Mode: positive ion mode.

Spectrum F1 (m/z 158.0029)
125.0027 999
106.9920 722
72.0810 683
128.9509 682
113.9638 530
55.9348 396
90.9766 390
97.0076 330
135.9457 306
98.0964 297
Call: Unknown. tR 184 s.

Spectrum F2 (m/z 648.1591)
137.0599 999 C8H9O2+
217.0166 850 C8H9O5S+
205.0864 254 C12H13O3+
285.0430 161 C12H13O6S+
81.0336 161 C5H5O+
235.0963 153 C13H15O4+
175.0754 111 C11H11O2+
217.0858 103 C13H13O3+
138.0633 103
315.0528 75
Call: Likely formula C26H30O16S ([M+NH4]+, ion C26H34NO16S+). tR 184 s.

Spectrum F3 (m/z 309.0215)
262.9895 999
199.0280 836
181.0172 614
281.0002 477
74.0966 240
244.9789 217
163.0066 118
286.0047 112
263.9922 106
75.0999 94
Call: Probably not a sample metabolite as such: calcium adduct ion, CaC11H13N2O4S+. tR 148 s.

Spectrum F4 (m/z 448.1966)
183.0806 999 C13H11O+
184.0840 154
103.0390 125 C4H7O3+
89.0597 103 C4H9O2+
133.0862 45 C6H13O3+
87.0442 36
90.0632 28
Call: Tentative composition C23H30NO8+. A better scan would help confirm this. tR 151 s.

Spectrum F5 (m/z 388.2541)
89.0597 999 C4H9O2+ from *CCOCCO
133.0861 603 C6H13O3+ from *CCOCCOCCO
371.2274 162 C16H35O9+
177.1123 124 C8H17O4+ from *CCOCCOCCOCCO
177.0547 109 C10H9O3+
87.0441 41 C4H7O2+
90.0631 38
195.0653 38
134.0893 35
372.2309 29
Call: [M+NH4]+ of C16H34O9, probably Octaethylene glycol, OCCOCCOCCOCCOCCOCCOCCOCCO. Class: Organooxygen compounds. tR 143 s.
Structure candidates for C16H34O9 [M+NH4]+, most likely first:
  Octaethylene glycol, OCCOCCOCCOCCOCCOCCOCCOCCO, p=0.89
  other, p=0.11

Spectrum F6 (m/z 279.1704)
120.0809 999 C8H10N+
86.0965 308 C5H12N+
80.9479 139
204.0439 73
121.0842 72
82.9450 55
124.0870 46
156.0113 46
216.9503 41
166.0860 40 C9H12NO2+
Call: [M+H]+ of C15H22N2O3; a weak lead is H-Phe-Leu-OH, CC(C)CC(NC(=O)C(N)Cc1ccccc1)C(=O)O or something close to it. Class: Carboxylic acids and derivatives. tR 156 s.

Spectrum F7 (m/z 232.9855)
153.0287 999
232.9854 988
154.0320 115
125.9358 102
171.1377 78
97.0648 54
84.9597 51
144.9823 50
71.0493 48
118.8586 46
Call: Losses from the precursor: SO3 to 153.0287. tR 147 s.

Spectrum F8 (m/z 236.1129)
159.0652 999 C7H11O4+
86.0965 113
57.0339 102 C3H5O+
160.0686 99
126.1279 91
117.0547 33
Call: [M+NH4]+ of C9H14O6, probably triacetin, CC(=O)OCC(COC(C)=O)OC(C)=O. tR 174 s.
Structure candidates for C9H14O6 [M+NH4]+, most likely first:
  triacetin, CC(=O)OCC(COC(C)=O)OC(C)=O, p=0.82
  other, p=0.18

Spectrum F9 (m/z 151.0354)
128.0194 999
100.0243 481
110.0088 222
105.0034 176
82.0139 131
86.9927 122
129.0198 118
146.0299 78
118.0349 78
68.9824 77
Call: Probably not a sample metabolite as such: magnesium adduct ion, MgC5H7N2O2+. tR 157 s.

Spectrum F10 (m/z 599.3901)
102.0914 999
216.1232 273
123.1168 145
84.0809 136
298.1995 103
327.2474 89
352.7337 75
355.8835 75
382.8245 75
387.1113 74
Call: Fragments with one fitting formula: 123.1168 C9H15+, 102.0914 C5H12NO+, 84.0809 C5H10N+. tR 152 s.

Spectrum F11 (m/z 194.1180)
194.1178 999 precursor
135.0442 530 C8H7O2+
58.0656 212 C3H8N+
138.0664 187
130.0170 94
172.9775 87
89.0596 72
113.9639 52
170.9733 48
119.0492 43 C8H7O+
Call: Likely formula C11H15NO2 ([M+H]+, ion C11H16NO2+). tR 163 s.

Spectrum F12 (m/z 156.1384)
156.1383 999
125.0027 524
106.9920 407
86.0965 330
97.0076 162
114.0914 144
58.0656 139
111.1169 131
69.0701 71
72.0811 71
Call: Tentative composition C9H18NO+. tR 146 s.

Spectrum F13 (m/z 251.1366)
191.1045 999 C10H16NaO2+
59.0496 866 C3H7O+
117.0912 194 C6H13O2+
80.9479 79
126.1277 71 C8H16N+
91.8915 70
115.8578 65
97.0970 60
74.9249 57
Call: Tentative composition C11H20N2NaO3+. This spectrum alone may not be enough to confirm it. tR 163 s.
Structure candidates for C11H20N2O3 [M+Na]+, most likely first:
  Leucylproline, CC(C)CC(N)C(=O)N1CCCC1C(=O)O, p=0.06
  Pro-ile, CCC(C)C(NC(=O)C1CCCN1)C(=O)O, p=0.04
  other, p=0.90

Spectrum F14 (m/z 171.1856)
100.1121 999 C6H14N+
142.1466 275
88.9526 200
89.0710 100
113.1073 88 C6H13N2+
72.0810 88 C4H10N+
171.1856 86 precursor
72.0446 74
148.9770 67
130.9665 60
Call: Likely formula C10H22N2 ([M+H]+, ion C10H23N2+). tR 187 s.
Structure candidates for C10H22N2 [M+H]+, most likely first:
  N,N,N',N'-tetraethylethene-1,2-diamine, CCN(C=CN(CC)CC)CC, p=0.17
  other, p=0.83

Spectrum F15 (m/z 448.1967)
90.0913 999 C4H12NO+
183.0806 538 C13H11O+
91.8908 132
184.0845 68
392.8705 47
287.3133 44
409.2752 39
349.2318 39
71.0802 30
Call: Likely formula C23H29NO8 ([M+H]+, ion C23H30NO8+). A better scan would help confirm this. tR 172 s.

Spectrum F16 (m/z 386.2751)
163.0390 999
89.0597 879 C4H9O2+
133.0860 360 C6H13O3+
195.0653 299
59.0496 294 C3H7O+
103.0754 198 C5H11O2+
147.1017 183 C7H15O3+
369.2484 101 C17H37O8+
191.1281 91 C9H19O4+
85.0284 87 C4H5O2+
Call: Likely formula C17H36O8 ([M+NH4]+, ion C17H40NO8+). Class: Organooxygen compounds. tR 169 s.

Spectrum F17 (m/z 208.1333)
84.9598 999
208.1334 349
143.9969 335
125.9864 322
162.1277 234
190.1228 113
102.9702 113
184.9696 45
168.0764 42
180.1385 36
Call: Tentative composition C12H18NO2+. This spectrum alone may not be enough to confirm it. Some main peaks are unassigned, so the spectrum may be mixed. tR 150 s.

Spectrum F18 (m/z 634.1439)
203.0012 999 C7H7O5S+
123.0441 337 C7H7O2+
221.0808 220 C12H13O4+
161.0596 194 C10H9O2+
141.0549 171 C7H9O3+
301.0378 169 C12H13O7S+
271.0272 157 C11H11O6S+
204.0045 74
203.0704 71 C12H11O3+
191.0705 65 C11H11O3+
Call: Tentative composition C25H32NO16S+. tR 180 s.

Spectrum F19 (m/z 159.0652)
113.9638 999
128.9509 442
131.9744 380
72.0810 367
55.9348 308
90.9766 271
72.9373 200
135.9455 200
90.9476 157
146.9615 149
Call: Composition C7H11O4+; not identified further. A better scan would help confirm this. Some main peaks are unassigned, so the spectrum may be mixed. tR 175 s.

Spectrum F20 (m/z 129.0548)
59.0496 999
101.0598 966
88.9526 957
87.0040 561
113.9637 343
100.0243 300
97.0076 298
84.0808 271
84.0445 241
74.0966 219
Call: Losses from the precursor: CO to 101.0598. Fragments with one fitting formula: 101.0598 C5H9O2+, 84.0445 C4H6NO+, 59.0496 C3H7O+. tR 166 s.

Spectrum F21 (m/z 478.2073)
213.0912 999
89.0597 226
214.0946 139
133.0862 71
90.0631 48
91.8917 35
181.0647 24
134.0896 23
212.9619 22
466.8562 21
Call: Fragments with one fitting formula: 133.0862 C6H13O3+, 89.0597 C4H9O2+. tR 154 s.

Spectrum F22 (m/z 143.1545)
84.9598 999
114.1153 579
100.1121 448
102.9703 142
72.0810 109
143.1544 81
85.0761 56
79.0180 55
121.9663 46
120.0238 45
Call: Likely formula C8H18N2 ([M+H]+, ion C8H19N2+). Some main peaks are unassigned, so the spectrum may be mixed. tR 172 s.

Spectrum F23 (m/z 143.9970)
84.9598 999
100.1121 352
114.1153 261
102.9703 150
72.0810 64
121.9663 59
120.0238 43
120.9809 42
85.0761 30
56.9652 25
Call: Unknown. tR 154 s.

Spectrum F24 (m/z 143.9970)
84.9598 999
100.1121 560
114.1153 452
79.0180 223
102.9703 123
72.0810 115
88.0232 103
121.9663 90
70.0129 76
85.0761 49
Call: Fragments with one fitting formula: 79.0180 C5H3O+. tR 176 s.

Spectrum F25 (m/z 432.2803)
89.0597 999 C4H9O2+ from *CCOCCO
133.0861 622 C6H13O3+ from *CCOCCOCCO
177.1122 137 C8H17O4+ from *CCOCCOCCOCCO
415.2526 73
90.0631 47
87.0441 43 C4H7O2+
134.0893 41
221.1384 21
Call: [M+NH4]+ of C18H38O10, probably Nonaethylene glycol, OCCOCCOCCOCCOCCOCCOCCOCCOCCO. Class: Organooxygen compounds. tR 150 s.
Structure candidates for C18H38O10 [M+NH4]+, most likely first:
  Nonaethylene glycol, OCCOCCOCCOCCOCCOCCOCCOCCOCCO, p=0.88
  other, p=0.12

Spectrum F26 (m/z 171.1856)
100.1121 999 C6H14N+
142.1466 220
88.9526 157
148.9771 134
130.9667 125
171.1857 114 precursor
72.0810 101 C4H10N+
89.0709 61
101.1154 57
111.0806 52
Call: Likely formula C10H22N2 ([M+H]+, ion C10H23N2+). tR 165 s.

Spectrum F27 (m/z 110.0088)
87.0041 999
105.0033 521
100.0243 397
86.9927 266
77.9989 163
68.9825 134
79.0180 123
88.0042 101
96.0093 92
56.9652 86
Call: Probably not a sample metabolite as such: magnesium adduct ion, MgC3H4NO2+. tR 164 s.

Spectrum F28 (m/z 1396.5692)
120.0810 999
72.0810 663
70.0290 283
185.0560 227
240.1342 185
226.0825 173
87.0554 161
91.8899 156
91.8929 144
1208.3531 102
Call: Fragments with one fitting formula: 120.0810 C8H10N+, 87.0554 C3H7N2O+, 72.0810 C4H10N+, 70.0290 C3H4NO+. tR 186 s.

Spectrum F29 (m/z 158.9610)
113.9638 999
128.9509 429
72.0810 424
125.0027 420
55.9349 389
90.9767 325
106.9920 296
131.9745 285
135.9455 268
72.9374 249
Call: Likely inorganic or metal-containing ion. tR 179 s.

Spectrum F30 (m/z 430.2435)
216.1231 999 C10H18NO4+
89.0597 360 C4H9O2+
159.0652 331 C7H11O4+
123.1169 270 C9H15+
90.9766 189
133.0862 181 C6H13O3+
430.2431 158 precursor
115.0391 144 C5H7O3+
81.0699 137 C6H9+
102.0914 111 C5H12NO+
Call: [M+H]+ of C21H35NO8; best candidate, uncertain: COC(=O)CCC(=O)OCCN1C(C)(C)CC(OC(=O)CCC(=O)OC)CC1(C)C. tR 174 s.
Structure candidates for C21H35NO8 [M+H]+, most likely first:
  COC(=O)CCC(=O)OCCN1C(C)(C)CC(OC(=O)CCC(=O)OC)CC1(C)C, p=0.66
  other, p=0.34

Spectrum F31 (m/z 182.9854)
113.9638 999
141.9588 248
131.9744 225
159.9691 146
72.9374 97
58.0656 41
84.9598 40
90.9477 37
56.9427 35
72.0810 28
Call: Likely inorganic or metal-containing ion. tR 166 s.

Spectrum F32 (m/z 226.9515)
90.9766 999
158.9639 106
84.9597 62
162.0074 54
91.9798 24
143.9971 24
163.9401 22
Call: Likely inorganic or metal-containing ion. tR 177 s.

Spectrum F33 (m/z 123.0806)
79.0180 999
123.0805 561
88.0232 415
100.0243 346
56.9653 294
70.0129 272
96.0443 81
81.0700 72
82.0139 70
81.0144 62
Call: Likely formula C8H10O ([M+H]+, ion C8H11O+). tR 160 s.

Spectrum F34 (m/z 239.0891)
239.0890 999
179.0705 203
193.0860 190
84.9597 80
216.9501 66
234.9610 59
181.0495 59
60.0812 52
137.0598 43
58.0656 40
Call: Composition C10H16NaO5+; not identified further. Another ion of the same compound would help confirm this. tR 163 s.

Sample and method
Species: Homo sapiens
Instrument: Q Exactive
Material: serum
Study: U19 T1000 Serum Untargeted Metabolomics
MassIVE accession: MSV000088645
